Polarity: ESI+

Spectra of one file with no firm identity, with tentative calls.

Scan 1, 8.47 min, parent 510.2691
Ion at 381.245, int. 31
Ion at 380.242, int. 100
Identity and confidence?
Tentative composition C26H40NO9+. A better scan would help confirm this.
Peak assignments: 380.242 C21H34NO5+

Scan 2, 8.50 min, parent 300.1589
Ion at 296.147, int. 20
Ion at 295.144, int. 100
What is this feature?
Ion formula C18H22NO3+; adduct and structure open. A better scan would help confirm this. Much of the strong signal is not assigned to this ion.

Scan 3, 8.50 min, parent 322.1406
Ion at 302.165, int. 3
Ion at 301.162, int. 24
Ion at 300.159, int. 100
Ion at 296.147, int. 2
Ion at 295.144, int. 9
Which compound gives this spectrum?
Ion formula C18H21NNaO3+; adduct and structure open. Another ion of the same compound would help confirm this. Much of the strong signal is not assigned to this ion.

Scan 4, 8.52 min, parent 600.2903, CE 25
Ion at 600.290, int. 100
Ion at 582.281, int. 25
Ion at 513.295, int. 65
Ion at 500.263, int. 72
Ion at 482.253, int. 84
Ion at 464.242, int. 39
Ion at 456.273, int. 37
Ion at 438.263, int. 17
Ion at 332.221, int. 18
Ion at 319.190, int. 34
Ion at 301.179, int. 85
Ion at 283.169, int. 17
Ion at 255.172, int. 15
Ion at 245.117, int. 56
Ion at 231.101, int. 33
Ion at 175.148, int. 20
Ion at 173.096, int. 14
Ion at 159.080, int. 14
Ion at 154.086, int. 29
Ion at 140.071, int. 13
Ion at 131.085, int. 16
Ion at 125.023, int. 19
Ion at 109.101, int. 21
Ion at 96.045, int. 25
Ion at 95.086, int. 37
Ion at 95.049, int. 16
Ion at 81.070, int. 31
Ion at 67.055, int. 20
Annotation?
Precursor loses H2O to 582.281. Low-mass fragments fit 154.086 C8H12NO2+, 140.071 C7H10NO2+, 131.085 C10H11+, 125.023 C6H5O3+, 109.101 C8H13+, 96.045 C5H6NO+, 95.086 C7H11+, 95.049 C6H7O+, 81.070 C6H9+.

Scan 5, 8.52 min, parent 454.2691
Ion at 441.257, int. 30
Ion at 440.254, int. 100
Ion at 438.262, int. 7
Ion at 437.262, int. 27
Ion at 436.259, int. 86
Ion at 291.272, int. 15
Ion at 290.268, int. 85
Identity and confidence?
Ion formula C26H36N3O4+; adduct and structure open. A better scan would help confirm this.
Peak assignments: 436.259 C26H34N3O3+; 440.254 C25H34N3O4+

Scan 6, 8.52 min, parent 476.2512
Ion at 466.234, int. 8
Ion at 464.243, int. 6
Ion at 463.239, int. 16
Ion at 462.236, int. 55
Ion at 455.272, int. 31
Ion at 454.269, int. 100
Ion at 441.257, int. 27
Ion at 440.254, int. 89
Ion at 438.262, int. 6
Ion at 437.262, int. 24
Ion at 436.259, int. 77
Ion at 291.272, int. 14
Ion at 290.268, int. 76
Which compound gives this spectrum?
Ion formula C26H35N3NaO4+; adduct and structure open. Another ion of the same compound would help confirm this. Much of the strong signal is not assigned to this ion.

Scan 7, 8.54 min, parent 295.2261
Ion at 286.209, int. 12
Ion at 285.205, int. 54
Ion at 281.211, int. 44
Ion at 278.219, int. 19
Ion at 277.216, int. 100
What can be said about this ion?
Ion formula C18H31O3+; adduct and structure open.
Peak assignments: 277.216 C18H29O2+; 281.211 C17H29O3+

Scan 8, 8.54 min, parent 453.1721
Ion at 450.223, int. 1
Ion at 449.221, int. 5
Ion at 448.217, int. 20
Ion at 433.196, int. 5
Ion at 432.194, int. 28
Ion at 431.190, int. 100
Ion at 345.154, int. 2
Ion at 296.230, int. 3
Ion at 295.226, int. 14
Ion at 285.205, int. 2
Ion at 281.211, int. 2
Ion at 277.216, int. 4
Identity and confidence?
Ion formula C20H30NaO10+; adduct and structure open. A better scan would help confirm this. Much of the strong signal is not assigned to this ion.

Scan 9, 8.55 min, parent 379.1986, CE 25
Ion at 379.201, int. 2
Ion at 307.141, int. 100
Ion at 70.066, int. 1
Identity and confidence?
Tentative composition C21H28N2NaO3+.
Peak assignments: 307.141 C17H20N2NaO2+; 379.201 C21H28N2NaO3+ precursor

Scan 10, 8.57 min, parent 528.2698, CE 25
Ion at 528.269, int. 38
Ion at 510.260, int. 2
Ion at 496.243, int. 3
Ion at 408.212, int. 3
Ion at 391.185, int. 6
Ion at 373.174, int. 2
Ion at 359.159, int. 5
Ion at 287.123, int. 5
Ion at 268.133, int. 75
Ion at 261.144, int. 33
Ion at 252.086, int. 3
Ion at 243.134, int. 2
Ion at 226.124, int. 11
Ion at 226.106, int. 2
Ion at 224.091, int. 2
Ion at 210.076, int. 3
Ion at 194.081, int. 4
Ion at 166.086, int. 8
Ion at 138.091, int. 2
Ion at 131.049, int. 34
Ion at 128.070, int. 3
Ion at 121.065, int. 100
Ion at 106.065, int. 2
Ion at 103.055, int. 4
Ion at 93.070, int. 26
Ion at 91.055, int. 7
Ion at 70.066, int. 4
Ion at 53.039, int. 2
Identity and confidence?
Low-mass fragments fit 121.065 C8H9O+, 93.070 C7H9+, 91.055 C7H7+.

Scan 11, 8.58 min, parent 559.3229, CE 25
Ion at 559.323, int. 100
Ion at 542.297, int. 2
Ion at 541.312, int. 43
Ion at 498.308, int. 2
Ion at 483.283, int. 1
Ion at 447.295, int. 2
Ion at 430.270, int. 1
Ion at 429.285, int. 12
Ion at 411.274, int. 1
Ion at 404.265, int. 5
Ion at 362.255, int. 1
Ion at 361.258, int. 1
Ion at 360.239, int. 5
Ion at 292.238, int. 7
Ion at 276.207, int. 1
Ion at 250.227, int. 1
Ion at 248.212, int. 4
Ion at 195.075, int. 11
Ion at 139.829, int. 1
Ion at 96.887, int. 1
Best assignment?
Precursor loses H2O to 541.312.

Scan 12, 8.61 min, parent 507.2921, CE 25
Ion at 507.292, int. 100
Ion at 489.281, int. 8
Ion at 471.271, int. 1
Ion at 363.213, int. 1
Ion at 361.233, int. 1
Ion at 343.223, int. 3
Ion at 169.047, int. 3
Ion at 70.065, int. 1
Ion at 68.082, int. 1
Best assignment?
Ion formula C26H44NaO8+; adduct and structure open.

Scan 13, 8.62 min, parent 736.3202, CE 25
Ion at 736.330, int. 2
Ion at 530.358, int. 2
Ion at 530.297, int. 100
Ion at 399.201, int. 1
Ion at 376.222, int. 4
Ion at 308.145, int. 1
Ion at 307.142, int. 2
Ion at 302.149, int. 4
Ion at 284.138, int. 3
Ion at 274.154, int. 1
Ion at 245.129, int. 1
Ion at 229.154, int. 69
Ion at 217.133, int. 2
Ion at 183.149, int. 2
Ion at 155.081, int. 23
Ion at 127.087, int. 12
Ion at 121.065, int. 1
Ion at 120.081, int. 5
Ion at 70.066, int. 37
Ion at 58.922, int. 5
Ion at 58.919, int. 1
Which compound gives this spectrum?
Low-mass fragments fit 155.081 C7H11N2O2+, 127.087 C6H11N2O+.

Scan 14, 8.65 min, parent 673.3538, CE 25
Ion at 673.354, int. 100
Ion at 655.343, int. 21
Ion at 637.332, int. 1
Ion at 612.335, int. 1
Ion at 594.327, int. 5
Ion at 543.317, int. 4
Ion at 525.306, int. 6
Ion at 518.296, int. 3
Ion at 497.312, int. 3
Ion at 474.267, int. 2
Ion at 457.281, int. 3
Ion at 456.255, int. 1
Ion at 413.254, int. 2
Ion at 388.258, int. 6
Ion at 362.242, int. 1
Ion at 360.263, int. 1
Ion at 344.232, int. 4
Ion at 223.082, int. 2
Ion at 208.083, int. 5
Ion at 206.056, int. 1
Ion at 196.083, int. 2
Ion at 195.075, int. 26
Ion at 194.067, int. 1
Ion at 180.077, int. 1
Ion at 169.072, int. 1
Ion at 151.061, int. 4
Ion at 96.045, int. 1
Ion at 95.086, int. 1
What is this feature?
Precursor loses H2O to 655.343. Low-mass fragments fit 169.072 C6H9N4O2+, 151.061 C6H7N4O+.

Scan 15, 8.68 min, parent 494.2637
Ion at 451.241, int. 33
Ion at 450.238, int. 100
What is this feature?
C28H36N3O5+; most likely C28H35N3O5 as [M+H]+. No structure assigned. A better scan would help confirm this.
Candidates for C28H35N3O5 [M+H]+, with the chance of each: Serratamid, CC=CC=CC=CC(=O)NC(CC(=O)NC(C(=O)C1(C)CC(=O)NC1=O)C(C)CC)c1ccccc1: 27%; other: 73%
Peak assignments: 450.238 C26H32N3O4+

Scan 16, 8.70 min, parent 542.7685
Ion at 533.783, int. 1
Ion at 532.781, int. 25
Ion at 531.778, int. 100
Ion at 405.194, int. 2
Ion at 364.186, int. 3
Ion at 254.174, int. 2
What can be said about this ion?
Reads as inorganic or metal-containing ion.

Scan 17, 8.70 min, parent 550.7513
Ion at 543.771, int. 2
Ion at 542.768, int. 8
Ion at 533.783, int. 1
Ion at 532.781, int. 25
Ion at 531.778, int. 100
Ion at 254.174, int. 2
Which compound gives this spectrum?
Reads as inorganic or metal-containing ion.

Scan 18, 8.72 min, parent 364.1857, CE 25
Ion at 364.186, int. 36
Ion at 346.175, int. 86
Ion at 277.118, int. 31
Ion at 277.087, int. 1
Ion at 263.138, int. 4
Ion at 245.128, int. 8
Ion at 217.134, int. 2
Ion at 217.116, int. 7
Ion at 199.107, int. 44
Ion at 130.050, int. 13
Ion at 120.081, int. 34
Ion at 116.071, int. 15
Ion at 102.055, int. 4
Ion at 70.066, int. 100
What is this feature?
Precursor loses H2O to 346.175. Low-mass fragments fit 130.050 C5H8NO3+, 120.081 C8H10N+, 116.071 C5H10NO2+, 70.066 C4H8N+.

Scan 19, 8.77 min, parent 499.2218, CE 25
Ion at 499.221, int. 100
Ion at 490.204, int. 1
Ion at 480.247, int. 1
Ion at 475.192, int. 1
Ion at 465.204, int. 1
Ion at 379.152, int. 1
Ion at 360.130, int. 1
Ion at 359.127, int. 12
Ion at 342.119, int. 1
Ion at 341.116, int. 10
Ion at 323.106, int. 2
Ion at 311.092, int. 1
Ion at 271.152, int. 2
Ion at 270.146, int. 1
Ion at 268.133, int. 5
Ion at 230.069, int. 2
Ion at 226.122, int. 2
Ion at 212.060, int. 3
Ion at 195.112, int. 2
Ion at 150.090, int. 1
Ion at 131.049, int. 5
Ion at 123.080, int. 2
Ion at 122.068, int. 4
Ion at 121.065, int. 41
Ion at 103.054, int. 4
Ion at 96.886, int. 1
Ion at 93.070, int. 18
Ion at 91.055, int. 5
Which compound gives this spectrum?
Low-mass fragments fit 131.049 C9H7O+, 121.065 C8H9O+, 103.054 C8H7+, 93.070 C7H9+, 91.055 C7H7+.
